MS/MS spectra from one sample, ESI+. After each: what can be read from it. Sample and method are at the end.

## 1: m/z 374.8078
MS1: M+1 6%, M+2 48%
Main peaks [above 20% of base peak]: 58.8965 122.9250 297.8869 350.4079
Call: Likely inorganic or metal-containing ion. It comes off at 7.5 min. Energy setting: 50.

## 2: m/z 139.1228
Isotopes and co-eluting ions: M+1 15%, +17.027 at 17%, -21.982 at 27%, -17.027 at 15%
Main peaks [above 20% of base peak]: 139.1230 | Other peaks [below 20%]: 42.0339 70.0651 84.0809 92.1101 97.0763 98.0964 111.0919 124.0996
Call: Composition C8H15N2+; not identified further. It comes off at 7.5 min. Energy setting: 50.
Peak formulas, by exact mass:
- 42.0339: C2H4N+ (C6H11N lost)
- 70.0651: C4H8N+ (C4H7N lost)
- 84.0809: C5H10N+ (C3H5N lost)
- 97.0763: C5H9N2+ (C3H6 lost)
- 98.0964: C6H12N+ (C2H3N lost)
- 111.0919: C6H11N2+ (C2H4 lost)
- 139.1230: C8H15N2+ precursor

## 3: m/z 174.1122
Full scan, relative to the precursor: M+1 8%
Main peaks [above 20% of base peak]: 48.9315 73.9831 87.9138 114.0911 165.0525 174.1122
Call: Likely formula C8H15NO3 ([M+H]+, ion C8H16NO3+). It comes off at 7.4 min. Energy setting: 50.

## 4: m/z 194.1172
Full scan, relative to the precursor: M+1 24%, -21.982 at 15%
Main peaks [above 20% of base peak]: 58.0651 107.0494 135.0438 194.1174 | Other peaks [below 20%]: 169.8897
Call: [M]+ of C11H16NO2; best candidate, uncertain: (4-carboxyphenyl)methyl-trimethylazanium, C[N+](C)(C)Cc1ccc(C(=O)O)cc1. It comes off at 7.5 min. Energy setting: 50.
Possible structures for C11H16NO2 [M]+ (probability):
- 57% (4-carboxyphenyl)methyl-trimethylazanium, C[N+](C)(C)Cc1ccc(C(=O)O)cc1
- 6% (3-carboxyphenyl)methyl-trimethylazanium, C[N+](C)(C)Cc1cccc(C(=O)O)c1
- 37% something else
Peak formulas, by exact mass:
- 58.0651: C3H8N+ (C8H8O2 lost)
- 107.0494: C7H7O+ (C4H9NO lost)
- 135.0438: C8H7O2+ (C3H9N lost)
- 194.1174: C11H16NO2+ precursor

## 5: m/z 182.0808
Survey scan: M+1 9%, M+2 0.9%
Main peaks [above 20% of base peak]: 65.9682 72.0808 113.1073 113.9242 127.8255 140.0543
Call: Ion formula probably C9H12NO3+. Much of the strong signal is not assigned to this ion. It comes off at 7.5 min. Energy setting: 50.

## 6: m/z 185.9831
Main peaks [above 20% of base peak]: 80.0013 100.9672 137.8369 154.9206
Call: Likely inorganic or metal-containing ion. It comes off at 7.5 min. Energy setting: 50.

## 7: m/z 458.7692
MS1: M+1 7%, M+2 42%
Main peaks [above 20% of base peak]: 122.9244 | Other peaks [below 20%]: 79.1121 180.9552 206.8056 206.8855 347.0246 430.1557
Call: Likely inorganic or metal-containing ion. It comes off at 7.5 min. Energy setting: 50.

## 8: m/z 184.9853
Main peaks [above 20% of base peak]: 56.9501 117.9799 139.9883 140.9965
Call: Likely inorganic or metal-containing ion. A better scan would help confirm this. It comes off at 7.5 min. Energy setting: 50.

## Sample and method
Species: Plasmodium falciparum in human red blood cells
Mass spectrometer: Thermo Orbitrap Exploris 240
Treatment: vehicle (DMSO)
Material: red blood cells
Strain: PfD7-GFP
Time: 8 h
Health: infected
Sample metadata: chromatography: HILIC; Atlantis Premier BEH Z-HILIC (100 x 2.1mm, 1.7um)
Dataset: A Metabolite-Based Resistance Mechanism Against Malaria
